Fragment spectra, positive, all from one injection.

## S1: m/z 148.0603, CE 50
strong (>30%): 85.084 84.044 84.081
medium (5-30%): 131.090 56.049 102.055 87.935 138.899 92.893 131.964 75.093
The ion is C5H10NO4+. Possibly formed in the source. The spectrum may be mixed. Retention time: 15.0 min.

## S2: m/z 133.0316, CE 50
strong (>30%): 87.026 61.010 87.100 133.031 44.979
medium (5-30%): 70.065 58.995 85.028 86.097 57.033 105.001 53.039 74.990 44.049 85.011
Precursor loses CH2O2 to 87.026. Small ions: 85.028 C4H5O2+, 57.033 C3H5O+, 53.039 C4H5+. The spectrum may be mixed. Retention time: 15.0 min.

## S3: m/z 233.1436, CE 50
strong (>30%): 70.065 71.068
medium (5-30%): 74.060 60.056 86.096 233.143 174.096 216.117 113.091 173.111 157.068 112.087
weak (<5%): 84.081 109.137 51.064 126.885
Tentatively Arginylglycine, N=C(N)NCCCC(N)C(=O)NCC(=O)O or a related isomer (C8H17N5O3, [M+H]+). Likely class: Carboxylic acids and derivatives. The selected precursor is its M+1 isotope peak. Retention time: 15.0 min.

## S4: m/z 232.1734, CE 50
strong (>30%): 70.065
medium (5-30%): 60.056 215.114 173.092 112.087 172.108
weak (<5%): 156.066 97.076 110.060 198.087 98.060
Likely formula C11H22N2O3 ([M+H]+, ion C11H23N2O3+). Likely class: Carboxylic acids and derivatives. The selected precursor is its M+1 isotope peak. The spectrum may be mixed. Retention time: 15.0 min.

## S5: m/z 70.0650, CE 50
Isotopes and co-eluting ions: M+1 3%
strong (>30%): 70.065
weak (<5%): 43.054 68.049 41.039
The ion is C4H8N+. Retention time: 15.0 min.
Annotated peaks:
- 70.065 = C4H8N+ (precursor)
- 43.054 = C3H7+ (loss of HCN)
- 41.039 = C3H5+ (loss of CH3N)

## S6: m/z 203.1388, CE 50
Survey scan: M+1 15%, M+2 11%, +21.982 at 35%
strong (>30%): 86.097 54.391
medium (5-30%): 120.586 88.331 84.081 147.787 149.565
Likely formula C9H18N2O3 ([M+H]+, ion C9H19N2O3+). Much of the strong signal is not assigned to this ion. Retention time: 15.0 min.

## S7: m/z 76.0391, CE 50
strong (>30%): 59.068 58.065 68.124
Tentative composition C2H6NO2+. Much of the strong signal is not assigned to this ion. Retention time: 15.0 min.

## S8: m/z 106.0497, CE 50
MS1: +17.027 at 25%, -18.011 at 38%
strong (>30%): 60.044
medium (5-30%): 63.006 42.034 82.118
Tentatively SERINE, NC(CO)C(=O)O (C3H7NO3, [M+H]+). Likely class: Carboxylic acids and derivatives. Retention time: 15.0 min.
Chance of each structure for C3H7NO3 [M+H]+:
- SERINE, NC(CO)C(=O)O (0.51)
- other (0.49)
Annotated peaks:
- 60.044 = C2H6NO+ (loss of CH2O2)
- 42.034 = C2H4N+ (loss of CH2O2 + H2O)

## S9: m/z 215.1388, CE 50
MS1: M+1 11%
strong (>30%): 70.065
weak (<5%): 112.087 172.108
[M+H]+ of C10H18N2O3; probably H-Pro-Val-OH, CC(C)C(NC(=O)C1CCCN1)C(=O)O or a near isomer. Likely class: Carboxylic acids and derivatives. Retention time: 15.0 min.
Chance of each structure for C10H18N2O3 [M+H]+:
- H-Pro-Val-OH, CC(C)C(NC(=O)C1CCCN1)C(=O)O (0.77)
- other (0.23)
Annotated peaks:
- 70.065 = C4H8N+

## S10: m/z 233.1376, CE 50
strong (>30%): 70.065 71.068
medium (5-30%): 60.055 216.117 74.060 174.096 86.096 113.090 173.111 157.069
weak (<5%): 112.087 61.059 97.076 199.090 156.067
Small ions: 86.096 C5H12N+, 74.060 C3H8NO+, 70.065 C4H8N+. Often a marker: 70.065 (proline immonium); isomers are possible. The spectrum may be mixed. Retention time: 15.0 min.

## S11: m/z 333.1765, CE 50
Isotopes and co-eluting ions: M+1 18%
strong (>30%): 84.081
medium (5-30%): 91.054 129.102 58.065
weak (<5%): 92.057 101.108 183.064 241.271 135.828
Likely formula C13H24N4O6 ([M+H]+, ion C13H25N4O6+). Retention time: 15.1 min.
Annotated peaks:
- 129.102 = C6H13N2O+
- 91.054 = C7H7+
- 84.081 = C5H10N+
- 58.065 = C3H8N+

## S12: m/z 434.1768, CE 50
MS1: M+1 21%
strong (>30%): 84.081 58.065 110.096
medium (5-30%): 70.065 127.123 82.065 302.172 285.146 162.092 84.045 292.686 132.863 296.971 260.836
Ranked ion formulas (unconfirmed): C17H28N3O10+ (score 0.63, explains 77%). The first would be C17H27N3O10 as [M+H]+. Under C17H28N3O10+: fragments: 162.092 C10H12NO+, 127.123 C7H15N2+, 110.096 C7H12N+, 84.081 C5H10N+, 84.045 C4H6NO+, 82.065 C5H8N+, 70.065 C4H8N+, 58.065 C3H8N+. Retention time: 15.1 min.

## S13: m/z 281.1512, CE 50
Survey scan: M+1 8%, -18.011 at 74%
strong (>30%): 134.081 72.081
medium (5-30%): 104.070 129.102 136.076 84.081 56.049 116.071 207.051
Small ions: 136.076 C8H10NO+, 134.081 C5H12NO3+, 129.102 C6H13N2O+, 116.071 C5H10NO2+, 84.081 C5H10N+, 72.081 C4H10N+, 56.049 C3H6N+. Often a marker: 136.076 (tyrosine immonium), 84.081 (lysine or pipecolate immonium); isomers are possible. Retention time: 15.1 min.

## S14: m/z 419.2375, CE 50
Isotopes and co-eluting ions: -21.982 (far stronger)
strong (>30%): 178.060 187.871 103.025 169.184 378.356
The ion is C18H32N6NaO4+. A better scan would help confirm this. Retention time: 15.1 min.

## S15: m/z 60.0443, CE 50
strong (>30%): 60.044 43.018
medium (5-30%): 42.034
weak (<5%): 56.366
Tentatively Acetamide, CC(N)=O or a related isomer (C2H5NO, [M+H]+). Likely class: Carboximidic acids and derivatives. Retention time: 15.1 min.
Chance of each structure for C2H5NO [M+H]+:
- Acetamide, CC(N)=O (0.48)
- other (0.52)
Annotated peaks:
- 60.044 = C2H6NO+ (precursor)
- 43.018 = C2H3O+ (loss of NH3)
- 42.034 = C2H4N+ (loss of H2O)

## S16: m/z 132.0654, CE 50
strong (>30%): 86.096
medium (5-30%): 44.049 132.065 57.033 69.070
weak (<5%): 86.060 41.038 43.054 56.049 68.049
The ion is C5H10NO3+. Much of the strong signal is not assigned to this ion. The spectrum may be mixed. Retention time: 15.1 min.

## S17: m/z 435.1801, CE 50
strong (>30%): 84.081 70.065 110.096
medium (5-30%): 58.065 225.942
Small ions: 110.096 C7H12N+, 84.081 C5H10N+, 70.065 C4H8N+, 58.065 C3H8N+. Often a marker: 84.081 (lysine or pipecolate immonium), 70.065 (proline immonium); isomers are possible. The spectrum may be mixed. Retention time: 15.1 min.

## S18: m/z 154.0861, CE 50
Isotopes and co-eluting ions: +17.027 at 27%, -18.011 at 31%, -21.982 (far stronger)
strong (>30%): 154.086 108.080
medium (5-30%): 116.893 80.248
Likely formula C8H11NO2 ([M+H]+, ion C8H12NO2+). A better scan would help confirm this. Retention time: 15.1 min.
Chance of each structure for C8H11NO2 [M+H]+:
- 3-propylidene-Delta1-pyrroline-5-carboxylic acid, CCC=C1C=NC(C(=O)O)C1 (0.07)
- O=C(O)C1CC2CCC=C2N1 (0.03)
- other (0.90)
Annotated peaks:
- 154.086 = C8H12NO2+ (precursor)
- 108.080 = C7H10N+ (loss of CH2O2)

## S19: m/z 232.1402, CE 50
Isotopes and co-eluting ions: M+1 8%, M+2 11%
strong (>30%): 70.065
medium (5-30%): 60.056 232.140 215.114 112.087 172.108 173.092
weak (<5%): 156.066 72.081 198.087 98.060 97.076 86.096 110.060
Tentatively Gly-Arg, N=C(N)NCCCC(NC(=O)CN)C(=O)O or a related isomer (C8H17N5O3, [M+H]+). Likely class: Carboxylic acids and derivatives. Retention time: 15.1 min.
Chance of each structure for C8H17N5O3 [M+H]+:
- Gly-Arg, N=C(N)NCCCC(NC(=O)CN)C(=O)O (0.62)
- Arginylglycine, N=C(N)NCCCC(N)C(=O)NCC(=O)O (0.03)
- other (0.35)
Annotated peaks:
- 232.140 = C8H18N5O3+ (precursor)
- 215.114 = C8H15N4O3+ (loss of NH3)
- 173.092 = C7H13N2O3+ (loss of CH5N3)
- 172.108 = C7H14N3O2+ (loss of CH4N2O)
- 112.087 = C5H10N3+
- 70.065 = C4H8N+

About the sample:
Organism or sample type: Escherichia coli
Mass spectrometer: Thermo Orbitrap Exploris 240
Sample: strain: clinical isolate; material: culture supernatant; dose: 4x MIC; time: 2 h
Project: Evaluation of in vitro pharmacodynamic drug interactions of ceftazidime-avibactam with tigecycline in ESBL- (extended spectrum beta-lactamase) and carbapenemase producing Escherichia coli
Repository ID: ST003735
